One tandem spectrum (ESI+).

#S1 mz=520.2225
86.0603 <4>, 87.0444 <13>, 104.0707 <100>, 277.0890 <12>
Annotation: By mass alone: 104.0707 C4H10NO2+, 87.0444 C4H7O2+. Candidate ion formulas, none certain: C32H30N3O4+ (80% of fragment height). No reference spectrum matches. Retention 1.8 min.

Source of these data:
Source: Catharanthus roseus
MS platform: Orbitrap Fusion
Setting: botanical garden, adult live plants
Material: leaf
Data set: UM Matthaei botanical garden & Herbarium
Keywords: Plant peptides
MassIVE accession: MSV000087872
